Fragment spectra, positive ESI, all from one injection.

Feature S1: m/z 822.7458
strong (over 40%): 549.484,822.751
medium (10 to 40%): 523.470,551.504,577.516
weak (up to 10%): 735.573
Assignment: Ion formula probably C51H98NO6+. What was isolated is the M+2 isotope of that ion. Eluted at 660 s.

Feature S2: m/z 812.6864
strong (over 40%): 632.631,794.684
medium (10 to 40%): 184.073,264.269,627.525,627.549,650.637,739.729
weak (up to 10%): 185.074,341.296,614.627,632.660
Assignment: Mass differences fit C6H10O5 to 650.637, C6H12O6 to 632.631. Eluted at 662 s.

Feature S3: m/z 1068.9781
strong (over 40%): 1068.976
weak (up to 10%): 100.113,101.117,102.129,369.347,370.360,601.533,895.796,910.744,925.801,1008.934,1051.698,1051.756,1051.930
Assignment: Small ions: 102.129 C6H16N+, 100.113 C6H14N+. Eluted at 666 s.

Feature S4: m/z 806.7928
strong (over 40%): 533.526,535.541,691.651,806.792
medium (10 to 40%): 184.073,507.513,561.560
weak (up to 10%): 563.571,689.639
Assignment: Ion formula probably C52H104NO4+. Eluted at 668 s.

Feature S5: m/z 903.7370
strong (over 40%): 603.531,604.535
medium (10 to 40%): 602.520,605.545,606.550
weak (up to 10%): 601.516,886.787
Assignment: Composition C57H100NaO6+; not identified further. This ion alone may not settle the call. Eluted at 668 s.

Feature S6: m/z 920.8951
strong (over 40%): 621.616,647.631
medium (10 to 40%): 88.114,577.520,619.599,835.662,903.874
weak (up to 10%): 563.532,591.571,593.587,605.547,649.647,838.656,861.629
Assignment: C59H118NO5+; most likely C59H114O5 as [M+NH4]+. No structure assigned. Class: Glycerolipids. This scan alone may not settle the call. Eluted at 704 s.
Fragment ions: 591.571 C39H75O3+; 593.587 C39H77O3+; 621.616 C41H81O3+; 647.631 C43H83O3+; 649.647 C43H85O3+; 903.874 C59H115O5+ (NH3 lost)

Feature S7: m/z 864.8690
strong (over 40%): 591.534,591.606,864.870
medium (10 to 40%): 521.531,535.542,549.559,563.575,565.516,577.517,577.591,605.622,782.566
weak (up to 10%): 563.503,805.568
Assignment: Ion formula probably C56H114NO4+. Eluted at 714 s.
Fragment ions: 521.531 C35H69O2+; 535.542 C36H71O2+; 549.559 C37H73O2+; 563.575 C38H75O2+; 577.591 C39H77O2+; 591.606 C40H79O2+; 605.622 C41H81O2+; 864.870 C56H114NO4+ precursor

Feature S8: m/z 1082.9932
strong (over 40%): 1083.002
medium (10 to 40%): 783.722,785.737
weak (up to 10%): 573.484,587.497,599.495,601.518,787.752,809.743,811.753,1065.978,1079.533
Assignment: Ion formula probably C70H132NO6+. Eluted at 726 s.
Fragment ions: 601.518 C39H69O4+; 783.722 C52H95O4+; 785.737 C52H97O4+; 787.752 C52H99O4+; 809.743 C54H97O4+; 811.753 C54H99O4+; 1065.978 C70H129O6+ (NH3 lost); 1083.002 C70H132NO6+ precursor

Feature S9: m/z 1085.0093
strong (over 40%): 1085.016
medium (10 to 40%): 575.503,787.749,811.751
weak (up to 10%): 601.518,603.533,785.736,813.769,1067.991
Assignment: Ion formula probably C70H134NO6+. Eluted at 747 s.
Fragment ions: 601.518 C39H69O4+; 603.533 C39H71O4+; 785.736 C52H97O4+; 787.749 C52H99O4+; 811.751 C54H99O4+; 813.769 C54H101O4+; 1067.991 C70H131O6+ (NH3 lost); 1085.016 C70H134NO6+ precursor

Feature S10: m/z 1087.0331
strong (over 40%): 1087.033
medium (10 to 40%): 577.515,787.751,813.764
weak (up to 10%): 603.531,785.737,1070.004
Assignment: Composition C70H136NO6+; not identified further. This scan alone may not settle the call. Eluted at 764 s.

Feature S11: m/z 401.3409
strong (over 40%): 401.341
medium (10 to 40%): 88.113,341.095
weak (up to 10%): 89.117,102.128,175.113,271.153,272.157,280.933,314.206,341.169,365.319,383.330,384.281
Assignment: Mass differences fit H2O to 383.330. Small ions: 102.128 C6H16N+. Eluted at 787 s.

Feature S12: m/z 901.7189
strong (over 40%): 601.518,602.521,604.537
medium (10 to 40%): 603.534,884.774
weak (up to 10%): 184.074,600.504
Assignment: Ion formula probably C48H101O14+. This ion alone may not settle the call. Eluted at 848 s.

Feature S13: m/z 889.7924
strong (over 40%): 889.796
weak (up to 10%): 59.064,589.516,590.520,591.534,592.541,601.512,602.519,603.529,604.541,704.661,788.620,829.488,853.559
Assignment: Ion formula probably C55H105N2O6+. This ion alone may not settle the call. Eluted at 866 s.
Fragment ions: 601.512 C34H69N2O6+; 602.519 C38H68NO4+; 603.529 C34H71N2O6+; 889.796 C55H105N2O6+ precursor

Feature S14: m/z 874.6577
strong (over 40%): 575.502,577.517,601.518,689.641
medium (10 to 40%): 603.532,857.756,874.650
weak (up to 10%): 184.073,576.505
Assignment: Ion formula probably C48H93NO10P+. Eluted at 954 s.
Fragment ions: 184.073 C5H15NO4P+; 575.502 C37H67O4+; 577.517 C37H69O4+; 601.518 C39H69O4+; 603.532 C39H71O4+; 874.650 C48H93NO10P+ precursor

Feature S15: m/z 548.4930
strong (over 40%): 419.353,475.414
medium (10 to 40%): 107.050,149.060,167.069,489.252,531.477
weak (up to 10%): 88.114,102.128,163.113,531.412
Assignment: Small ions: 163.113 C11H15O+, 107.050 C7H7O+, 102.128 C6H16N+. Eluted at 1027 s.

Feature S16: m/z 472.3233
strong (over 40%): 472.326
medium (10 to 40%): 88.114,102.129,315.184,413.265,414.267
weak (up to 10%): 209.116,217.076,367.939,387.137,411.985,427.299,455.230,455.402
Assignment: Small ions: 102.129 C6H16N+. Eluted at 1049 s.

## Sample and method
Organism: Mus musculus
Study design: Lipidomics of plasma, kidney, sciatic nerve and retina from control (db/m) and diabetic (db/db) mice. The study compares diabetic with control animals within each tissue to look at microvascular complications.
Genotype: db/db
Enos background: +/+
Health: diabetic
Material: sciatic nerve
Dataset: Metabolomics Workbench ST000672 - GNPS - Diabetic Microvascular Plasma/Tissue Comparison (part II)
